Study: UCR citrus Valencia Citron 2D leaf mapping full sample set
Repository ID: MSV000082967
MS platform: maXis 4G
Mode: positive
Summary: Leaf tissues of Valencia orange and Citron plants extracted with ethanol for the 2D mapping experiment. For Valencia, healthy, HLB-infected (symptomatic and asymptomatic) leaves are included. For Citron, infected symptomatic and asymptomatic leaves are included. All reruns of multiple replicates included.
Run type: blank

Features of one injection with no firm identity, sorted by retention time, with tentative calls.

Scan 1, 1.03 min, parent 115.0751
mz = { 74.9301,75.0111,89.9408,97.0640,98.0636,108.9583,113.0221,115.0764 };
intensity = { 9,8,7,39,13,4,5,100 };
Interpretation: Ion C6H11O2+, likely [M+H]+ of C6H10O2; structure open.

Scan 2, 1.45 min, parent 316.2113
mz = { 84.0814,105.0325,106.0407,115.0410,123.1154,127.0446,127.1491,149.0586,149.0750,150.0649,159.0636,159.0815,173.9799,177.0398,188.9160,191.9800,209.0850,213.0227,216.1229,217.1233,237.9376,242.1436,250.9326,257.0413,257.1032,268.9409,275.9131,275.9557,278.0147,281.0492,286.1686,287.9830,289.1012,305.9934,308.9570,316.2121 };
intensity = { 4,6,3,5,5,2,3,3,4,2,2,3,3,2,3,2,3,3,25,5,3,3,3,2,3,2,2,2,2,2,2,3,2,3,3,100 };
annotation = ["C5H10N+","C7H5O+","","","C9H15+","","C9H19+","C9H9O2+","","","C7H11O4+","","","","","","","","C10H18NO4+","","","","","","","","","","","","","","","","","C16H30NO5+ precursor"]
Interpretation: Ion C16H30NO5+, likely [M+H]+ of C16H29NO5; structure open.
Ranked candidates for C16H29NO5 [M+H]+: COC(=O)CCC(=O)OCCN1C(C)(C)CC(O)CC1(C)C (43%); C=C(CC(=O)OC)OOCCN1C(C)(C)CC(O)CC1(C)C (9%); not listed (48%)

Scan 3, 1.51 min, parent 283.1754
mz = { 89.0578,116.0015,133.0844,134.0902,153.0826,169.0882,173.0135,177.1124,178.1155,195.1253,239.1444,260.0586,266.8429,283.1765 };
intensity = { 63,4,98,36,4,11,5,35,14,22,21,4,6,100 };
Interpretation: Composition C12H27O7+; not identified further. A better scan would help confirm this.

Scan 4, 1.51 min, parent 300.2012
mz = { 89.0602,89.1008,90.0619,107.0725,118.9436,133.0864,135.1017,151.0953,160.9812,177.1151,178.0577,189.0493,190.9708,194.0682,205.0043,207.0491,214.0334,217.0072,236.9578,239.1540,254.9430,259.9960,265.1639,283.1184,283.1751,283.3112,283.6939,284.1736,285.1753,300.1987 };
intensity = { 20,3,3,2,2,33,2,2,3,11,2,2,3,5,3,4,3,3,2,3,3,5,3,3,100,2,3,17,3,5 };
annotation = ["C4H9O2+","","","","","C6H13O3+","","","","","","","","","","","","","","","","","","","C12H27O7+","","","","","C12H30NO7+ precursor"]
Interpretation: Best ion formula, uncertain: C12H30NO7+. Another ion of the same compound would help confirm this.

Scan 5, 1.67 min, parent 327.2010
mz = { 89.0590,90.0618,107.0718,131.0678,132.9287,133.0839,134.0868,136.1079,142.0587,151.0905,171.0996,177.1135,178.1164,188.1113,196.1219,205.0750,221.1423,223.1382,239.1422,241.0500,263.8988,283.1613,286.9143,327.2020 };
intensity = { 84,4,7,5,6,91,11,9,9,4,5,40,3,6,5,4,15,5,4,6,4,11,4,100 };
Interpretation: Best ion formula, uncertain: C14H31O8+. A better scan would help confirm this.

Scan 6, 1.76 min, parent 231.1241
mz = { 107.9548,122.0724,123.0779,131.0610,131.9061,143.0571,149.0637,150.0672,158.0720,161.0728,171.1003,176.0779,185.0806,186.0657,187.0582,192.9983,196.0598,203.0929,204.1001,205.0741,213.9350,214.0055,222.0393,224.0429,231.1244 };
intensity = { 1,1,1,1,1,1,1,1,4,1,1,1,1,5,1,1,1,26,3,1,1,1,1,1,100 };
annotation = ["","","","C8H7N2+","","","","","","","","","","C10H8N3O+","","","","C10H11N4O+","","","","","","","C12H15N4O+ precursor"]
Interpretation: Ion C12H15N4O+, likely [M+H]+ of C12H14N4O; structure open.

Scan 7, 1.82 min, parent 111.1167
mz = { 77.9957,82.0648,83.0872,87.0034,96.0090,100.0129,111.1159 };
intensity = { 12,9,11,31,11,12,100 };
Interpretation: Best ion formula, uncertain: C8H15+. A better scan would help confirm this.

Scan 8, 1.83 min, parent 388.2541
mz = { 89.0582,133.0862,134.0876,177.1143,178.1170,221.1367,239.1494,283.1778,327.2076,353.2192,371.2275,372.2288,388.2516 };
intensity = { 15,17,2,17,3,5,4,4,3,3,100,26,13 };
annotation = ["C4H9O2+","C6H13O3+","","","","","","","","","C16H35O9+","","C16H38NO9+ precursor"]
Interpretation: [M+NH4]+ of C16H34O9, probably Octaethylene glycol, OCCOCCOCCOCCOCCOCCOCCOCCO.
Ranked candidates for C16H34O9 [M+NH4]+: Octaethylene glycol, OCCOCCOCCOCCOCCOCCOCCOCCO (88%); not listed (12%)

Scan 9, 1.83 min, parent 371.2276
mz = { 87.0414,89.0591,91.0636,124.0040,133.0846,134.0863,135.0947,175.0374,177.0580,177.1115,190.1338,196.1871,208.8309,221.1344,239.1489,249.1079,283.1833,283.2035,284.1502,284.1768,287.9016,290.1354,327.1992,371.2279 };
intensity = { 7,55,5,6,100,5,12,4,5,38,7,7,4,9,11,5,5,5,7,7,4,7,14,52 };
annotation = ["","C4H9O2+","","","C6H13O3+","","","","","C8H17O4+","","","","","C10H23O6+","","","","","","","","C14H31O8+","C16H35O9+ precursor"]
Interpretation: [M+H]+ of C16H34O9, probably Octaethylene glycol, OCCOCCOCCOCCOCCOCCOCCOCCO.
Ranked candidates for C16H34O9 [M+H]+: Octaethylene glycol, OCCOCCOCCOCCOCCOCCOCCOCCO (81%); not listed (19%)

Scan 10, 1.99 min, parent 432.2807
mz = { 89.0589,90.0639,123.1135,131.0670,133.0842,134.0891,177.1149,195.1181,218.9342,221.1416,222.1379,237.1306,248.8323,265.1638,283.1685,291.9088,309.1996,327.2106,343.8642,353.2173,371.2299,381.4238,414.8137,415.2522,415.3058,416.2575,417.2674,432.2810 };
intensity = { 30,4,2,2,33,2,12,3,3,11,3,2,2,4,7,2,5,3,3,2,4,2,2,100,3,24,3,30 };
annotation = ["C4H9O2+","","","","C6H13O3+","","","","","","","","","","","","","","","","","","","C18H39O10+","","","","C18H42NO10+ precursor"]
Interpretation: [M+NH4]+ of C18H38O10, probably Nonaethylene glycol, OCCOCCOCCOCCOCCOCCOCCOCCOCCO.
Ranked candidates for C18H38O10 [M+NH4]+: Nonaethylene glycol, OCCOCCOCCOCCOCCOCCOCCOCCOCCO (85%); not listed (15%)

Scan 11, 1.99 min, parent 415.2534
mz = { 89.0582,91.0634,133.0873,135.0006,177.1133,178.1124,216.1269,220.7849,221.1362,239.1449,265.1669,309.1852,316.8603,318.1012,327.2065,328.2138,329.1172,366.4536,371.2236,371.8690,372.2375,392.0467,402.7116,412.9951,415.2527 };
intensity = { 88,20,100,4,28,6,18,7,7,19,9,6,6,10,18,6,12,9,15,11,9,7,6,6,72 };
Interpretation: Composition C18H39O10+; not identified further. A better scan would help confirm this.

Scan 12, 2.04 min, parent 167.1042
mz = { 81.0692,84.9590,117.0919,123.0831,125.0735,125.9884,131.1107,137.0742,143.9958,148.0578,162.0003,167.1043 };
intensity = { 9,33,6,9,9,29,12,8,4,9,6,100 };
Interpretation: Best ion formula, uncertain: C8H16NaO2+. A better scan would help confirm this.

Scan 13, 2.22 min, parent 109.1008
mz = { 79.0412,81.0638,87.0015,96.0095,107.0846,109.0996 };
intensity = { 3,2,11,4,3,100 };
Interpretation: Best ion formula, uncertain: C8H13+. A better scan would help confirm this.

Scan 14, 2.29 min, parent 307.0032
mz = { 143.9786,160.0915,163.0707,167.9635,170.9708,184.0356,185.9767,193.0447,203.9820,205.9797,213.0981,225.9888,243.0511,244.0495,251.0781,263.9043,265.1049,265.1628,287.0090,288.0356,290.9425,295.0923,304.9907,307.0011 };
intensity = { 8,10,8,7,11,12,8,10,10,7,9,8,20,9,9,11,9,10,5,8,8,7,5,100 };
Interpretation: Composition C10H9ClN4NaO2S+; not identified further. Another ion of the same compound would help confirm this.

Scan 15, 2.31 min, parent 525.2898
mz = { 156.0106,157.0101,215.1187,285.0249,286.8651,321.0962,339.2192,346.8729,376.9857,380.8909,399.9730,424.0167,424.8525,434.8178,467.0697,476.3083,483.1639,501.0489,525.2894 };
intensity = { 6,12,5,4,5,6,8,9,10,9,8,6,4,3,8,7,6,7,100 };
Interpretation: Best ion formula, uncertain: C22H46NaO12+. Another ion of the same compound would help confirm this.

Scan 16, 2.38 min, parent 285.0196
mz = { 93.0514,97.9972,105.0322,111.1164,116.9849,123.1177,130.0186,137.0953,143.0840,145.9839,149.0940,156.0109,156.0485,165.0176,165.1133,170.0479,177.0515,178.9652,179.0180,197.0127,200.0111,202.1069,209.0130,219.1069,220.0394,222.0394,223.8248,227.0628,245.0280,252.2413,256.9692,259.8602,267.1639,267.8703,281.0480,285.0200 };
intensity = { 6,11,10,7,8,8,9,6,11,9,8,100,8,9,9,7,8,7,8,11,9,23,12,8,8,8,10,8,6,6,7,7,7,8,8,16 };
annotation = ["","","C7H5O+","","","","","","","","","C6H6NO2S+","C7H10NOS+","","","C7H9ClN3+","","","","","","","","","","","","","","","","","","","","C10H10ClN4O2S+ precursor"]
Interpretation: [M+H]+ of C10H9ClN4O2S; best candidate, uncertain: Sulfachloropyridazine, Nc1ccc(S(=O)(=O)Nc2ccc(Cl)nn2)cc1. Class: Benzene and substituted derivatives.
Ranked candidates for C10H9ClN4O2S [M+H]+: Sulfachloropyridazine, Nc1ccc(S(=O)(=O)Nc2ccc(Cl)nn2)cc1 (58%); Sulfaclozine, Nc1ccc(S(=O)(=O)Nc2cncc(Cl)n2)cc1 (22%); not listed (20%)
